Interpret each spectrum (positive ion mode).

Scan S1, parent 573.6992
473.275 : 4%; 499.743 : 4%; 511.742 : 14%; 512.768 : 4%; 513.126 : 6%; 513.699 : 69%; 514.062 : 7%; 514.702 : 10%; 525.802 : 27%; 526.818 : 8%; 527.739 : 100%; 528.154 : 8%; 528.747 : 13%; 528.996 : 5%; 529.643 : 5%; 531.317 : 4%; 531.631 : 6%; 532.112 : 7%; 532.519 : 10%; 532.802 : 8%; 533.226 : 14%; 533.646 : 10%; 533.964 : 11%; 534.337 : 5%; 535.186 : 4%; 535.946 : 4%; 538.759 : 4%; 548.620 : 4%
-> Likely inorganic or metal-containing ion. Confidence 0.65. RT = 18.7 min

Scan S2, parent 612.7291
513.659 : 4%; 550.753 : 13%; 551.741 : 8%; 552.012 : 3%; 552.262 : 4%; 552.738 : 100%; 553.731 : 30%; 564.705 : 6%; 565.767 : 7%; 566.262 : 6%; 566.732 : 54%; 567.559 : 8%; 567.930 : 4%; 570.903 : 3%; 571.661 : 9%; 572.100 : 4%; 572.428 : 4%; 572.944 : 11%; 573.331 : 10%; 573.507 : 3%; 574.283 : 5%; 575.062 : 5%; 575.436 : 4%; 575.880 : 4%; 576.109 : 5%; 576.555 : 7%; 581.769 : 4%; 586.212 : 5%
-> Likely inorganic or metal-containing ion. Confidence 0.65. RT = 19.0 min

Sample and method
Organism: Fungi
Instrument: amaZon X
Preparation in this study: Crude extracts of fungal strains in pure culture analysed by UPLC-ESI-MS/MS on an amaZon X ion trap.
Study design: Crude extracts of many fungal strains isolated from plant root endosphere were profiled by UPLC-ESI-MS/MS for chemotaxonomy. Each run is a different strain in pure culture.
Material: crude extract of pure fungal culture
Method: UPLC-ESI-MS/MS, amaZon X
Setting: root endosphere isolate
Study: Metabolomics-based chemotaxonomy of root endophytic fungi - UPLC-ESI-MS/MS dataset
Tags: Endophytes, Fungi
Repository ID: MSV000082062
